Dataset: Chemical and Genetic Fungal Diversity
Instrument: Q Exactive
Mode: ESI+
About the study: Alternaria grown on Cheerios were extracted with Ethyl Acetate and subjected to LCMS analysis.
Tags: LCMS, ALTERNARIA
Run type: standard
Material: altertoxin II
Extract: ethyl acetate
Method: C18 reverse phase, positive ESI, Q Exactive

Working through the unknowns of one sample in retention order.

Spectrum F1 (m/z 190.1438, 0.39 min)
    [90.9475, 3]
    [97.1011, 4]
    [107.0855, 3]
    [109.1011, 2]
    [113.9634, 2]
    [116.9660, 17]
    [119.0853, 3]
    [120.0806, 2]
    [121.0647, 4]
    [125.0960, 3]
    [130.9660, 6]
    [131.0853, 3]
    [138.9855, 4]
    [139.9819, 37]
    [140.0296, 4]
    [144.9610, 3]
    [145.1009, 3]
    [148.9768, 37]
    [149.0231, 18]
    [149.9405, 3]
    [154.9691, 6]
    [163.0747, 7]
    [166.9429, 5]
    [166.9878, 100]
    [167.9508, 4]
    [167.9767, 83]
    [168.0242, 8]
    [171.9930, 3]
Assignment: Best ion formula, uncertain: C9H20NO3+. The call may need more than this one scan. Much of the strong signal is not assigned to this ion.

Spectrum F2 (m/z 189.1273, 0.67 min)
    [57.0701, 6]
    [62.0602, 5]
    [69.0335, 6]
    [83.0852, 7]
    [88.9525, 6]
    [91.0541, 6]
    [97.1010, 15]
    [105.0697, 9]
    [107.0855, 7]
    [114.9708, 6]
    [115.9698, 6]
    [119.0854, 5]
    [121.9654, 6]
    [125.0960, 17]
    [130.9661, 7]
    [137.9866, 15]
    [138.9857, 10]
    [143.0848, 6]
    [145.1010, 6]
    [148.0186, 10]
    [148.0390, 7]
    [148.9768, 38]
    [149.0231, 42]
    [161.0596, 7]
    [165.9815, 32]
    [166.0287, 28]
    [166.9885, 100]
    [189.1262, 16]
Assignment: Best ion formula, uncertain: C13H17O+. This ion alone may not settle the call. Much of the strong signal is not assigned to this ion.

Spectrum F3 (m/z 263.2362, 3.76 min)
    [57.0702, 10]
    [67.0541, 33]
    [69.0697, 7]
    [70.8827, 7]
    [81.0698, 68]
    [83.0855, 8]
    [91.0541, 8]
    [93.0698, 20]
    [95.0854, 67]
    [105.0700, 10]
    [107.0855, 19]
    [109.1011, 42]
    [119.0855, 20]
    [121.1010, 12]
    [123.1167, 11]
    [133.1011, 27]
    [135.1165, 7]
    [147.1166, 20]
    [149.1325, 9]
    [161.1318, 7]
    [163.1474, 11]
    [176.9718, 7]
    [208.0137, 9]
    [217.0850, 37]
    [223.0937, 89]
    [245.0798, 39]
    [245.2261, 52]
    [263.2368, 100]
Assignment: The ion is C18H31O+. Estimated probability 1.00.

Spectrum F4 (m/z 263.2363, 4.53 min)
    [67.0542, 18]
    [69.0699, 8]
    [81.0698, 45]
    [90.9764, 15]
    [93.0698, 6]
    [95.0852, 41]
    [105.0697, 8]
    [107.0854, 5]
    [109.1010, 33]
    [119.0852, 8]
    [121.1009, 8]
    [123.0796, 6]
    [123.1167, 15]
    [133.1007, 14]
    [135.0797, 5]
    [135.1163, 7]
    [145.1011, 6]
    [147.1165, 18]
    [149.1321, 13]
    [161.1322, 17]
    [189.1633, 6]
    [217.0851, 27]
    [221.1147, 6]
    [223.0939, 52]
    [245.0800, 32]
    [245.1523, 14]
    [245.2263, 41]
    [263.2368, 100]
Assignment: The ion is C18H31O+. Estimated probability 1.00.

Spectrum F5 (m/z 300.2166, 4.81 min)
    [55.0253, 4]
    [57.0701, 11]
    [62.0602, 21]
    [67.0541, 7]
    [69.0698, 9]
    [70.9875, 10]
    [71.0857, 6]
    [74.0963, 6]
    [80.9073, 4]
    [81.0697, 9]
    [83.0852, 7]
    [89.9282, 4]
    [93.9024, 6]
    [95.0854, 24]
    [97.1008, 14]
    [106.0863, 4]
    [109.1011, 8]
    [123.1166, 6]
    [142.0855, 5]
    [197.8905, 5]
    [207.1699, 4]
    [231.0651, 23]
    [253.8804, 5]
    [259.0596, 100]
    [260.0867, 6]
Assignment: The ion is C16H30NO4+. A better scan would help confirm this. Much of the strong signal is not assigned to this ion.

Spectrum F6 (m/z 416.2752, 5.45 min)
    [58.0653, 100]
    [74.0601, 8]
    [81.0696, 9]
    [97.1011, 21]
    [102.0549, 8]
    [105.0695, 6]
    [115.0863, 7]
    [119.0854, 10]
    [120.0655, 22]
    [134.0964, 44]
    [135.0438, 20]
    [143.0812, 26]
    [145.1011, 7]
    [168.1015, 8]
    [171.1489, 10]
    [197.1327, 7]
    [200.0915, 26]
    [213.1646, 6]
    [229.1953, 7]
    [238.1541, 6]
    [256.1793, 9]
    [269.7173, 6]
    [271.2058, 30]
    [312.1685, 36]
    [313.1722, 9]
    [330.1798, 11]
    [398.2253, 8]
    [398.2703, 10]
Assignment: Formula candidates: C20H38N3O6+, score 0.12. By mass alone: 143.0812 C6H11N2O2+, 134.0964 C9H12N+, 120.0655 C4H10NO3+, 97.1011 C7H13+, 58.0653 C3H8N+.

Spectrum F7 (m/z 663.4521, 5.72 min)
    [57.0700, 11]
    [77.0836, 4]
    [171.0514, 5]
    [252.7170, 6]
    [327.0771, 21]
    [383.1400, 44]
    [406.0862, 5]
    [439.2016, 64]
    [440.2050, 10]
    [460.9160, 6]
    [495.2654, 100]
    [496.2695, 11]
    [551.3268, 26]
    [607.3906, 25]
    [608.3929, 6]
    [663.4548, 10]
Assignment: Fragment formulas: 495.2654 C30H40O4P+, 439.2016 C26H32O4P+, 383.1400 C22H24O4P+. Likely Tris(2,4-di-tert-butylphenyl)phosphate, CC(C)(C)c1ccc(OP(=O)(Oc2ccc(C(C)(C)C)cc2C(C)(C)C)Oc2ccc(C(C)(C)C)cc2C(C)(C)C)c(C(C)(C)C)c1 or a close isomer (C42H63O4P, [M+H]+). Class: Organic phosphoric acids and derivatives. Estimated probability 0.73.
Chance of each structure for C42H63O4P [M+H]+: 0.41 Tris(2,4-di-tert-butylphenyl)phosphate, CC(C)(C)c1ccc(OP(=O)(Oc2ccc(C(C)(C)C)cc2C(C)(C)C)Oc2ccc(C(C)(C)C)cc2C(C)(C)C)c(C(C)(C)C)c1; 0.59 something else

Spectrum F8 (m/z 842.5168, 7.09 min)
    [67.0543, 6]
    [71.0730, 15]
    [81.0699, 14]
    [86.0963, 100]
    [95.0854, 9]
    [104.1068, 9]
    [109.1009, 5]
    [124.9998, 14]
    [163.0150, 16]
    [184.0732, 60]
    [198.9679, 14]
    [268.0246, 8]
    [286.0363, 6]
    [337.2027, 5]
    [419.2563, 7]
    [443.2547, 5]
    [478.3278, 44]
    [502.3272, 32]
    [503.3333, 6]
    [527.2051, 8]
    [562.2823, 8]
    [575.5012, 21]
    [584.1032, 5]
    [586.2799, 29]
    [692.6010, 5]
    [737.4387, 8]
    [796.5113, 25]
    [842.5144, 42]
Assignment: Losses from the precursor: CH2O2 to 796.5113. By mass alone: 104.1068 C5H14NO+, 95.0854 C7H11+, 86.0963 C5H12N+, 81.0699 C6H9+, 67.0543 C5H7+.

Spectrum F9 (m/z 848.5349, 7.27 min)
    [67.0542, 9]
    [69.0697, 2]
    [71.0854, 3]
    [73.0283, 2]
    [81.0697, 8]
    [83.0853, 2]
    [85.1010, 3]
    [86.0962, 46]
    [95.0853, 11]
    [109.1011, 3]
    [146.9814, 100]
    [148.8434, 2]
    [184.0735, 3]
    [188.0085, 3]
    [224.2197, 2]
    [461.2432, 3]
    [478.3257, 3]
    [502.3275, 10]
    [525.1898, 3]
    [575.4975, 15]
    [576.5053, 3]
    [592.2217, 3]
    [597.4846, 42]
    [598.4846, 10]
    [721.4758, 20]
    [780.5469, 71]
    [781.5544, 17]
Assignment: By mass alone: 95.0853 C7H11+, 86.0962 C5H12N+, 81.0697 C6H9+, 67.0542 C5H7+.

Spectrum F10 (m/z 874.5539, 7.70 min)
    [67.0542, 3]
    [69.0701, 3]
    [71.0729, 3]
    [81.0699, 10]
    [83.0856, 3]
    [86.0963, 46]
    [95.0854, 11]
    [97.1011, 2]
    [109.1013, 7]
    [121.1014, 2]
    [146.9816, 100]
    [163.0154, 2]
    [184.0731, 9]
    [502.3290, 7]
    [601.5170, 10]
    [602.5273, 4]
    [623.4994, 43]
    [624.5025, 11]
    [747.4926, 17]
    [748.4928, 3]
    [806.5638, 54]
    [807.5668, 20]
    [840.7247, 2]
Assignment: By mass alone: 109.1013 C8H13+, 95.0854 C7H11+, 86.0963 C5H12N+, 81.0699 C6H9+.

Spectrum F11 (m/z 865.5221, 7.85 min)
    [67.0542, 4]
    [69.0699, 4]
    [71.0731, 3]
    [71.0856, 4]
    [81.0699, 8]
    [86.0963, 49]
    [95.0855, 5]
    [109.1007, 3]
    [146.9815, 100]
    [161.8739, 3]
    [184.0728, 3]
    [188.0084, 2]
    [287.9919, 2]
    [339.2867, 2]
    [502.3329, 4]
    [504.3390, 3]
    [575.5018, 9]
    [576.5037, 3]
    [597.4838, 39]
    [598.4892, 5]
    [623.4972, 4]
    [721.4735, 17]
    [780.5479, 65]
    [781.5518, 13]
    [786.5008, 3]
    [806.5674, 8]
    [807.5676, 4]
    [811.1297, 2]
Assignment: By mass alone: 95.0855 C7H11+, 86.0963 C5H12N+, 81.0699 C6H9+.

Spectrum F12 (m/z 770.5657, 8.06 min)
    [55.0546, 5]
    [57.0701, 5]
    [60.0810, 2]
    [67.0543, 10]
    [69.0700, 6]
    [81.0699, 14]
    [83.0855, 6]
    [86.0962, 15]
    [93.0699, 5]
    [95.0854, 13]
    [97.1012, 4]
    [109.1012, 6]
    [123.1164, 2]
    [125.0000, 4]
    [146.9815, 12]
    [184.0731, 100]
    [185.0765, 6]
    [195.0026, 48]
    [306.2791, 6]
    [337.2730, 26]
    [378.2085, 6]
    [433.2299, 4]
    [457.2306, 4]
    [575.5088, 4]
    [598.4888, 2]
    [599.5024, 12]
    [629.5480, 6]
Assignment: Best ion formula, uncertain: C43H81NO8P+. Class: Glycerophospholipids. Estimated probability 0.74.

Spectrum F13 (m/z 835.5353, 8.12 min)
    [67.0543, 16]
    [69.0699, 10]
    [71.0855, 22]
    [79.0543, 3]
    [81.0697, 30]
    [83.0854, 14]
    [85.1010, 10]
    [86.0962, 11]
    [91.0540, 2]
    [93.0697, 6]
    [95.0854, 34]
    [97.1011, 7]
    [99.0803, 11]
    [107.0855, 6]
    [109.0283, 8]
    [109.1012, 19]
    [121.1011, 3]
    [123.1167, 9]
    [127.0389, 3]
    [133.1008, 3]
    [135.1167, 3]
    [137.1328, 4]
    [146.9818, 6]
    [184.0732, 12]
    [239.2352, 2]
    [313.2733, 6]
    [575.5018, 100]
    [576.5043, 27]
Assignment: By mass alone: 109.1012 C8H13+, 95.0854 C7H11+, 81.0697 C6H9+, 71.0855 C5H11+, 67.0543 C5H7+.

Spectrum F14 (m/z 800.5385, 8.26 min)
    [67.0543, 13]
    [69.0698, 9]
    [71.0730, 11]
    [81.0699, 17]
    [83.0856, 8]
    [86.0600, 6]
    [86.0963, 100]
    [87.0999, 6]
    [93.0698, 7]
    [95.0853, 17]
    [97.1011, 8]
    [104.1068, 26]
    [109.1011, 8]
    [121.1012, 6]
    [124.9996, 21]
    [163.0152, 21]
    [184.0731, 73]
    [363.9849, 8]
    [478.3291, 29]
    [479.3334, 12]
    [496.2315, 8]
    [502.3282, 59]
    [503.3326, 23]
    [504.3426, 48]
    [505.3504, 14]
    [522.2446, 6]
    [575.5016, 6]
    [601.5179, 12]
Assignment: By mass alone: 104.1068 C5H14NO+, 95.0853 C7H11+, 86.0963 C5H12N+, 81.0699 C6H9+, 67.0543 C5H7+. Often a marker: 104.1068 (choline); isomers are possible.

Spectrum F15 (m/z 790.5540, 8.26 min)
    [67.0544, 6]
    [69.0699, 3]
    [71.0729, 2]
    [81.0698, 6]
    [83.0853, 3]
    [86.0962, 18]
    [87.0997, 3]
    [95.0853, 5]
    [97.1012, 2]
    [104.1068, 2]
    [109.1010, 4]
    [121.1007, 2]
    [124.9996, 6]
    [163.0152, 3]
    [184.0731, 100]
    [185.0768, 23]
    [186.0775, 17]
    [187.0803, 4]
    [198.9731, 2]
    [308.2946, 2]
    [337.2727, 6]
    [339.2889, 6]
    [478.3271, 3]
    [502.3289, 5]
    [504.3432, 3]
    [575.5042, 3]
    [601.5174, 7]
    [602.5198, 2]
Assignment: C42H81NO10P+; most likely C42H80NO10P as [M+H]+. No structure assigned. Class: Glycerophospholipids. Estimated probability 0.88.

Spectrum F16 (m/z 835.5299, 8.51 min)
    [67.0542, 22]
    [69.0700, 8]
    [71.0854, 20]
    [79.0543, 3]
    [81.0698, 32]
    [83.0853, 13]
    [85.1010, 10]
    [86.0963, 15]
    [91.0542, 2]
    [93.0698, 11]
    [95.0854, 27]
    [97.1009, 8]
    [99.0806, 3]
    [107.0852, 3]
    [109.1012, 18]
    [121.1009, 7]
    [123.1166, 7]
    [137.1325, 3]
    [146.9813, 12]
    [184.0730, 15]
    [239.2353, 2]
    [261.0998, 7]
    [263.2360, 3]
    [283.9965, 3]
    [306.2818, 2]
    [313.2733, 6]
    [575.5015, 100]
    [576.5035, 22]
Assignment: By mass alone: 109.1012 C8H13+, 95.0854 C7H11+, 81.0698 C6H9+, 71.0854 C5H11+, 67.0542 C5H7+.

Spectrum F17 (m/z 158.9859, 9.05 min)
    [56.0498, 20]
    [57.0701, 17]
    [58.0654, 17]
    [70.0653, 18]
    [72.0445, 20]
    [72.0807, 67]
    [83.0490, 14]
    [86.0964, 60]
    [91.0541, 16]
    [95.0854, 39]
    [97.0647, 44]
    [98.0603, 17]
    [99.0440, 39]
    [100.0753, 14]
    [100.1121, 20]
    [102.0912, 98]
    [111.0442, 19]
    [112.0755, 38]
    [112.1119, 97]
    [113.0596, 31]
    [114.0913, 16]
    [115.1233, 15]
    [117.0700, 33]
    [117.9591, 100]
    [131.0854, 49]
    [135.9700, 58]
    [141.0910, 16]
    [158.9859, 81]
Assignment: Unassigned.

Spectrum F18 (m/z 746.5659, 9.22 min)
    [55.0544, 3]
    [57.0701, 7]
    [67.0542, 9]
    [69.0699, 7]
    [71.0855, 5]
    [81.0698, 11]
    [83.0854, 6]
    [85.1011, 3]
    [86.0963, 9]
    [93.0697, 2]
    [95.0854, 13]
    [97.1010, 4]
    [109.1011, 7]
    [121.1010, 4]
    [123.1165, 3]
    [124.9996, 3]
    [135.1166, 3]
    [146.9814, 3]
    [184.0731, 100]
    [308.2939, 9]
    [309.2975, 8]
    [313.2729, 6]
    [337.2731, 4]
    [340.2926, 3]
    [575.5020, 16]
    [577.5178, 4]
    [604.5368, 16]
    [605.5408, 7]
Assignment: Assigned ions: 575.5020 C37H67O4+, 184.0731 C5H15NO4P+, 95.0854 C7H11+, 81.0698 C6H9+. Best ion formula, uncertain: C41H81NO8P+. Class: Glycerophospholipids. Estimated probability 0.74.

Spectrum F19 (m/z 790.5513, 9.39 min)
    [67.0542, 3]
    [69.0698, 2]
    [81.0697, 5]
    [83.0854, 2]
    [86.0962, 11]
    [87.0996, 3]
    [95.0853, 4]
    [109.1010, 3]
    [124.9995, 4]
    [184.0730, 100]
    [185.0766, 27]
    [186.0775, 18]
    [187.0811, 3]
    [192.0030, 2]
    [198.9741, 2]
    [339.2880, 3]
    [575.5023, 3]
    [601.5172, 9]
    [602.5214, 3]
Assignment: By mass alone: 86.0962 C5H12N+, 81.0697 C6H9+.

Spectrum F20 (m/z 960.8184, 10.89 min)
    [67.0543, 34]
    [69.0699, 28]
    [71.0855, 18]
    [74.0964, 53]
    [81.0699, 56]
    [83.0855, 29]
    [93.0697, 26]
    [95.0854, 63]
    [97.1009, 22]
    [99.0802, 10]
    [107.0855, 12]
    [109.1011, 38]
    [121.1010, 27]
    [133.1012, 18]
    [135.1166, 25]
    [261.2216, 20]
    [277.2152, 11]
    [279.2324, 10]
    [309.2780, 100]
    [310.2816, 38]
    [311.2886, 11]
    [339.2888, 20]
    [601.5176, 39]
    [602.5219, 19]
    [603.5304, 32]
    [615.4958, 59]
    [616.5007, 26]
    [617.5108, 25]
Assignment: By mass alone: 109.1011 C8H13+, 95.0854 C7H11+, 81.0699 C6H9+, 74.0964 C4H12N+, 67.0543 C5H7+.

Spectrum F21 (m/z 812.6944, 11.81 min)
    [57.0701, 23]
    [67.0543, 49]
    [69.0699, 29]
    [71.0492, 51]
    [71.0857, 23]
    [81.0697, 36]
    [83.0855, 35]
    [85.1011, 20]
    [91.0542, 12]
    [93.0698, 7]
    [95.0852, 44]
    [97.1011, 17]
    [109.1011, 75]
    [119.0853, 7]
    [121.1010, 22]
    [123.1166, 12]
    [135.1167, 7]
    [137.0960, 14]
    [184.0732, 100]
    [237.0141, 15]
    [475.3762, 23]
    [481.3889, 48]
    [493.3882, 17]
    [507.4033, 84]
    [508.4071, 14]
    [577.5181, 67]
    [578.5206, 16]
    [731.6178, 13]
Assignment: By mass alone: 109.1011 C8H13+, 95.0852 C7H11+, 81.0697 C6H9+, 71.0492 C4H7O+, 67.0543 C5H7+.
